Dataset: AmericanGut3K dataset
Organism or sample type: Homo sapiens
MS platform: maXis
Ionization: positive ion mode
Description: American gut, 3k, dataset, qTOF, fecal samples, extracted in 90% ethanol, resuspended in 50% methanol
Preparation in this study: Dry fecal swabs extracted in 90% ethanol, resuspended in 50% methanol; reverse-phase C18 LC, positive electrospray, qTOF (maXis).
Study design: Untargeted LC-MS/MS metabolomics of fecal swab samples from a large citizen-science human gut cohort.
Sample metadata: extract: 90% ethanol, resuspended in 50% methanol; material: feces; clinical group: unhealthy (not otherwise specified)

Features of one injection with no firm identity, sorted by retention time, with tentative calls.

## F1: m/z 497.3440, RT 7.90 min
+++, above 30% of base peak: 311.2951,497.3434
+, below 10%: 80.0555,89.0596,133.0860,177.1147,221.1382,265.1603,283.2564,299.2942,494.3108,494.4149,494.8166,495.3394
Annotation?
Ion formula probably C28H49O7+. A better scan would help confirm this. Estimated probability 0.69.
Peak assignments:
- 311.2951 = C20H39O2+ (loss of C8H10O5)
- 299.2942 = C19H39O2+ (loss of C9H10O5)

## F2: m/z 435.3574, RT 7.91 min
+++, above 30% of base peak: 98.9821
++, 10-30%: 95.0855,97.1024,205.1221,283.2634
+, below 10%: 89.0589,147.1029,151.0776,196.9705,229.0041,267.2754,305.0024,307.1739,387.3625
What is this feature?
The ion is C24H52O4P+. A better scan would help confirm this. Some main peaks are unassigned, so the spectrum may be mixed.

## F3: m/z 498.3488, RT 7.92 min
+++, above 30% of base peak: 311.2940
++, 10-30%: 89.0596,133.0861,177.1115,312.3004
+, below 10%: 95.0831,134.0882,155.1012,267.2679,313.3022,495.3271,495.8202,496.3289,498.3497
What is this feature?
By mass alone: 89.0596 C4H9O2+.

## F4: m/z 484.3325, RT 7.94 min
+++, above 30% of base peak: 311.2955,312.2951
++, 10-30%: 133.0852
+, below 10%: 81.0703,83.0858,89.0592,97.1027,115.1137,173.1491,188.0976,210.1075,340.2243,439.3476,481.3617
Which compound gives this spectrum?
By mass alone: 89.0592 C4H9O2+, 81.0703 C6H9+.

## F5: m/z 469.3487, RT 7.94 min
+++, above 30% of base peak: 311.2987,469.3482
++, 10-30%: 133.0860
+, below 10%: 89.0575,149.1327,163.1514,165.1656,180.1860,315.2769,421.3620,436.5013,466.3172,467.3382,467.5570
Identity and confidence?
By mass alone: 149.1327 C11H17+.

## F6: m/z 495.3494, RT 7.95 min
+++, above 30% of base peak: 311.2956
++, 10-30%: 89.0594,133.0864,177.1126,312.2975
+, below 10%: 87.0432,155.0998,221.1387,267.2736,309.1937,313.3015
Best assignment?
Ion formula probably C32H47O4+. A better scan would help confirm this. Estimated probability 0.69.
Peak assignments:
- 311.2956 = C20H39O2+ (loss of C12H8O2)

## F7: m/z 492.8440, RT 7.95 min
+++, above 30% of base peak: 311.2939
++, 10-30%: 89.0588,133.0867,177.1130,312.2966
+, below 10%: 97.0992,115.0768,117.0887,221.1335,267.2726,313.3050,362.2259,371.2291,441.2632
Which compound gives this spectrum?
By mass alone: 89.0588 C4H9O2+.

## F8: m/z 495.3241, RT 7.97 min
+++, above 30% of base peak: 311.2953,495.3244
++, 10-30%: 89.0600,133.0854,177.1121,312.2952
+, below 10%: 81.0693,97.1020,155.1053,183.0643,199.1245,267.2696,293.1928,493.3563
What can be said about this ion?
By mass alone: 97.1020 C7H13+, 89.0600 C4H9O2+, 81.0693 C6H9+.

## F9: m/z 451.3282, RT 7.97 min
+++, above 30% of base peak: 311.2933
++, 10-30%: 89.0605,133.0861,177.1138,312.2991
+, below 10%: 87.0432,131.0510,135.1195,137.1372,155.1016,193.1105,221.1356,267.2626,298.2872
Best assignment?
By mass alone: 89.0605 C4H9O2+.

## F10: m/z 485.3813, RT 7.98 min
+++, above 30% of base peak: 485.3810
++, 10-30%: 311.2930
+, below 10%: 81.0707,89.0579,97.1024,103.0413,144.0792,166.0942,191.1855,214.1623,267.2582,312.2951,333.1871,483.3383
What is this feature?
Ion formula probably C28H53O6+. A better scan would help confirm this. Estimated probability 0.77.
Ranked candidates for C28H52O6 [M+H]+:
- C=C(C)C(=O)OCCOCCOCCOC(=O)CCCCCCCCCCCCCCCCC 0.20
- none of these 0.80
Peak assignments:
- 485.3810 = precursor
- 311.2930 = C20H39O2+ (loss of C8H14O4)
- 81.0707 = C6H9+

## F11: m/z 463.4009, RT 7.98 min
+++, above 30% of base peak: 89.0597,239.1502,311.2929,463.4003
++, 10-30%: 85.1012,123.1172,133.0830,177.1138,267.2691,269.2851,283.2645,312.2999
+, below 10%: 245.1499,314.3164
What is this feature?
The ion is C26H55O6+. A better scan would help confirm this.

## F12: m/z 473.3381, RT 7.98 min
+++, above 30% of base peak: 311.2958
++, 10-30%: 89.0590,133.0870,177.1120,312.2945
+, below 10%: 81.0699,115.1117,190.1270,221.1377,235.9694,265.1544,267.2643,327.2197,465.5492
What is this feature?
Ion formula probably C28H45N2O4+. A better scan would help confirm this. Estimated probability 0.82.
Peak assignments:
- 311.2958 = C20H39O2+ (loss of C8H6N2O2)
- 265.1544 = C14H21N2O3+
- 115.1117 = C7H15O+
- 81.0699 = C6H9+

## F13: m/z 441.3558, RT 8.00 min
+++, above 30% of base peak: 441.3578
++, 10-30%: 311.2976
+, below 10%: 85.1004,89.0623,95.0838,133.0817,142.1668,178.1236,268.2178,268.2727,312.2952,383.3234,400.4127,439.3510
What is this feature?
Ion formula probably C26H49O5+. A better scan would help confirm this.

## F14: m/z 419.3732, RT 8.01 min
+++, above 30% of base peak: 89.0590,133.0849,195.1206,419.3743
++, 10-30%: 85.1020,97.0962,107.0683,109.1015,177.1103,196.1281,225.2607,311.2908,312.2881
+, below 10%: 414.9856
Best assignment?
Ion formula probably C24H51O5+. Estimated probability 0.69.
Ranked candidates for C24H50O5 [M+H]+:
- 2-[2-[2-(2-hexadecoxyethoxy)ethoxy]ethoxy]ethanol, CCCCCCCCCCCCCCCCOCCOCCOCCOCCO 0.38
- 1-[2-[2-[2-(2-octoxyethoxy)ethoxy]ethoxy]ethoxy]octane, CCCCCCCCOCCOCCOCCOCCOCCCCCCCC 0.05
- 1-[2-[2-(2-hydroxyethoxy)ethoxy]ethoxy]octadecan-2-ol, CCCCCCCCCCCCCCCCC(O)COCCOCCOCCO 0.04
- none of these 0.53
Peak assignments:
- 419.3743 = precursor
- 109.1015 = C8H13+
- 85.1020 = C6H13+

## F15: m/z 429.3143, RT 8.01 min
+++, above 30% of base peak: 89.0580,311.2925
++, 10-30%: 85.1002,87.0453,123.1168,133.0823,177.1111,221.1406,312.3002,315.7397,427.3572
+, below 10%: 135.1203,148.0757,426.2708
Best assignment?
By mass alone: 123.1168 C9H15+, 85.1002 C6H13+.

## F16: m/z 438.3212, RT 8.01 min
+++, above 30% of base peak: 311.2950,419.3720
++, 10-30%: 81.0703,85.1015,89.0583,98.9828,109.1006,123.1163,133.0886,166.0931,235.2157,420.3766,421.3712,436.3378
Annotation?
Ion formula probably C25H44NO5+. The call may need more than this one scan. Estimated probability 0.54.
Peak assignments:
- 311.2950 = C20H39O2+ (loss of C5H5NO3)
- 123.1163 = C9H15+
- 109.1006 = C8H13+
- 85.1015 = C6H13+
- 81.0703 = C6H9+

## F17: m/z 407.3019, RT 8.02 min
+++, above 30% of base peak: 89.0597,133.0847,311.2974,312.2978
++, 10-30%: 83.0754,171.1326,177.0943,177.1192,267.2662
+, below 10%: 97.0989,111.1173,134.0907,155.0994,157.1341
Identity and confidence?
Ion formula probably C21H43O7+. A better scan would help confirm this.

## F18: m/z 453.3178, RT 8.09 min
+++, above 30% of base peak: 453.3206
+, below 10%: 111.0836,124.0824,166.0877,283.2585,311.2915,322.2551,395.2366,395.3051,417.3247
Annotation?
Ion formula probably C26H45O6+. A better scan would help confirm this.

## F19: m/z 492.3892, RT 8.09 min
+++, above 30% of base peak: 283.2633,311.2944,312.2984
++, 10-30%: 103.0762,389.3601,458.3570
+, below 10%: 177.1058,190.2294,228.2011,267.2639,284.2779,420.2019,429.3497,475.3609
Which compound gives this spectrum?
Likely 2-[2-[2-(2-octadecanoyloxyethoxy)ethoxy]ethoxy]acetic acid, CCCCCCCCCCCCCCCCCC(=O)OCCOCCOCCOCC(=O)O or a close isomer (C26H50O7, [M+NH4]+). A better scan would help confirm this. Estimated probability 0.72.
Ranked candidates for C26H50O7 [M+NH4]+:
- 2-[2-[2-(2-octadecanoyloxyethoxy)ethoxy]ethoxy]acetic acid, CCCCCCCCCCCCCCCCCC(=O)OCCOCCOCCOCC(=O)O 0.72
- none of these 0.28
Peak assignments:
- 475.3609 = C26H51O7+ (loss of NH3)
- 389.3601 = C23H49O4+ (loss of C3H5NO3)
- 311.2944 = C20H39O2+ (loss of C6H15NO5)
- 283.2633 = C18H35O2+

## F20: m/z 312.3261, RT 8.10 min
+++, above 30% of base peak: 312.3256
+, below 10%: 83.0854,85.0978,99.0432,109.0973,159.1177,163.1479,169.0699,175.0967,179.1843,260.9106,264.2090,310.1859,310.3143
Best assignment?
The ion is C20H42NO+. A better scan would help confirm this.

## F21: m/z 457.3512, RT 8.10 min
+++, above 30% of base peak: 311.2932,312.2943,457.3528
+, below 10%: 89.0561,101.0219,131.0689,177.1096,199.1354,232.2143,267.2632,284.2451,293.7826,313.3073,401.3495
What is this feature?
Ion formula probably C26H49O6+. A better scan would help confirm this. Estimated probability 0.82.
Peak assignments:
- 457.3528 = precursor
- 311.2932 = C20H39O2+ (loss of C6H10O4)

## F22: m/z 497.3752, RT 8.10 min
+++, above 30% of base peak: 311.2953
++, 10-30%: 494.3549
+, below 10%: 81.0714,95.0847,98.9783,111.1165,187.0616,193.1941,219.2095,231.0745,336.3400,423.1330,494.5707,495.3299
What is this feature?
By mass alone: 111.1165 C8H15+, 95.0847 C7H11+.

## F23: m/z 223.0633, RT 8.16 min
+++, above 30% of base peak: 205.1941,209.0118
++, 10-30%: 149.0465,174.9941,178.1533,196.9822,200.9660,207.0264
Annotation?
Ion formula probably C9H19S3+. A better scan would help confirm this. Some main peaks are unassigned, so the spectrum may be mixed.

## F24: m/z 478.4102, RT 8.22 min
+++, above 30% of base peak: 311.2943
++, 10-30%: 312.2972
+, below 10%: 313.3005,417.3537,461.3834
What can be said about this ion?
The ion is C26H56NO6+. Some main peaks are unassigned, so the spectrum may be mixed.

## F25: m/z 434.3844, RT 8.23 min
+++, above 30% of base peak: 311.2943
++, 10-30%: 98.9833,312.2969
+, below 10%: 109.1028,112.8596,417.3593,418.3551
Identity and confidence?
The ion is C24H52NO5+. Some main peaks are unassigned, so the spectrum may be mixed.

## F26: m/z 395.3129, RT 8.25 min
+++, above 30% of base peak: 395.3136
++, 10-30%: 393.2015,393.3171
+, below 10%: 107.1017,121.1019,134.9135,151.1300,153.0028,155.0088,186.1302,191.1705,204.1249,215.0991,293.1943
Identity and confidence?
Ion formula probably C24H43O4+. A better scan would help confirm this.

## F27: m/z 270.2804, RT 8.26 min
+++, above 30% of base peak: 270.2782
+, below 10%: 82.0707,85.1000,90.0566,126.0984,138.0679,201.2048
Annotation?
Ion formula probably C17H36NO+. A better scan would help confirm this.

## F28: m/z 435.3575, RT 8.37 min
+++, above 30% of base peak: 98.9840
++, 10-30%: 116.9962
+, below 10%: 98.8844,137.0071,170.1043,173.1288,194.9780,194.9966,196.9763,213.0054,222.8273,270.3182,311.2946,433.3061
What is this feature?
C24H52O4P+; most likely C24H51O4P as [M+H]+. No structure assigned. A better scan would help confirm this. Estimated probability 0.73.
Ranked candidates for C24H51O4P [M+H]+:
- Tris(2-ethylhexyl)phosphate, CCCCC(CC)COP(=O)(OCC(CC)CCCC)OCC(CC)CCCC 0.23
- didodecyl hydrogen phosphate, CCCCCCCCCCCCOP(=O)(O)OCCCCCCCCCCCC 0.06
- trioctyl phosphate, CCCCCCCCOP(=O)(OCCCCCCCC)OCCCCCCCC 0.04
- none of these 0.67
Peak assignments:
- 98.9840 = H4O4P+

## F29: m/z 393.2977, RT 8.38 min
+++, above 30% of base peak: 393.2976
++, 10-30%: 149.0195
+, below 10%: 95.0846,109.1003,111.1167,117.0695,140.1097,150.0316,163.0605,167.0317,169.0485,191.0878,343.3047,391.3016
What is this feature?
Ion formula probably C24H41O4+. A better scan would help confirm this.
